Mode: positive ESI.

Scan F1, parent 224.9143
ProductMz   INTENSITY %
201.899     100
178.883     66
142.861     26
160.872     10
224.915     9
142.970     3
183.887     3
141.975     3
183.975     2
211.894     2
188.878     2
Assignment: Likely inorganic or metal-containing ion. (p = 0.80). Elutes at 917 s.

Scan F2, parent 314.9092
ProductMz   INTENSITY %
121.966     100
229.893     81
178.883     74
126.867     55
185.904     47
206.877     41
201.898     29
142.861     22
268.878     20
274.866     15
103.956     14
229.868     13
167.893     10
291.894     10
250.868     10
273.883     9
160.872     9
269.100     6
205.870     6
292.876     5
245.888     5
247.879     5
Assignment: Likely inorganic or metal-containing ion. (p = 0.80). Elutes at 922 s.

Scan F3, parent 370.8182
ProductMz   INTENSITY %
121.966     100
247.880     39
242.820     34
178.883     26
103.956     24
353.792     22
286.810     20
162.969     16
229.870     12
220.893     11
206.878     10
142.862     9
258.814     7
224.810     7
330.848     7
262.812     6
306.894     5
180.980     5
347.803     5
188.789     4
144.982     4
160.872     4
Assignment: Likely inorganic or metal-containing ion. (p = 0.80). Elutes at 915 s.

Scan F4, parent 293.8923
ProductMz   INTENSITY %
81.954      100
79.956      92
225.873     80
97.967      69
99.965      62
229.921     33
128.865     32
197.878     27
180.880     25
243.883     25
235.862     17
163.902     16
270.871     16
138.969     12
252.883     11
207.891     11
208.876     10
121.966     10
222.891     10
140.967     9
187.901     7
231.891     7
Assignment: Likely inorganic or metal-containing ion. (p = 0.80). Elutes at 916 s.

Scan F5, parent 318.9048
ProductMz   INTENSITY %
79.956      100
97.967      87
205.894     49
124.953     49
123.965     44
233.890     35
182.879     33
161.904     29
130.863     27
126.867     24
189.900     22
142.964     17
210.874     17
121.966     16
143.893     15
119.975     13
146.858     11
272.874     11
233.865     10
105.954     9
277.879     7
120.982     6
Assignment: Likely inorganic or metal-containing ion. (p = 0.80). Elutes at 918 s.

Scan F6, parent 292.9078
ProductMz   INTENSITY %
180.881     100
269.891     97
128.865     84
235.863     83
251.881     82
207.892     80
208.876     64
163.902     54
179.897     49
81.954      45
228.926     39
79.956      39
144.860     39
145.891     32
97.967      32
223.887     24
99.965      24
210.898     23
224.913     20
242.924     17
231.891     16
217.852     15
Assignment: Likely inorganic or metal-containing ion. (p = 0.80). Elutes at 920 s.

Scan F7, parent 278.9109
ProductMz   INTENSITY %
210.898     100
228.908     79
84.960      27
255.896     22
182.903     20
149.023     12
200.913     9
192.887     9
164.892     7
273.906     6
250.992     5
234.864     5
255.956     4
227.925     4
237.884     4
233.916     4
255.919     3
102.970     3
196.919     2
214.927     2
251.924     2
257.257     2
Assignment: Likely inorganic or metal-containing ion. (p = 0.80). Elutes at 917 s.

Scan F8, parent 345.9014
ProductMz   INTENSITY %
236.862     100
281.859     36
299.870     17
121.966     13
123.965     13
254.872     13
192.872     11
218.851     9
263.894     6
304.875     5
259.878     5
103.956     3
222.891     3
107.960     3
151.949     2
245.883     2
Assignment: Likely inorganic or metal-containing ion. (p = 0.80). Elutes at 915 s.

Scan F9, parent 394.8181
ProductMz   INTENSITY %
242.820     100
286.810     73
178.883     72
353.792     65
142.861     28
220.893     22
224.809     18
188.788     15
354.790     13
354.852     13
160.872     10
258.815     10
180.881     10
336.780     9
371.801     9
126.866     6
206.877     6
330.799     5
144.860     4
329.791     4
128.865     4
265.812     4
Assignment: Likely inorganic or metal-containing ion. (p = 0.80). Elutes at 916 s.

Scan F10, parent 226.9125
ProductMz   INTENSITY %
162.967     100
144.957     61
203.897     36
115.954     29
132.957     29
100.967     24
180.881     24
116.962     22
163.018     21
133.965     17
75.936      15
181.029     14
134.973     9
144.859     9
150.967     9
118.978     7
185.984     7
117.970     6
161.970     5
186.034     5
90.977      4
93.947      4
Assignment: Likely inorganic or metal-containing ion. (p = 0.80). Elutes at 927 s.

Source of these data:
MS platform: Q Exactive
Run type: pooled QC
Dataset: Siderophore Standard Mixture with mixed metal additions (Cu,Zn,Fe,Ni,Co,Mn)
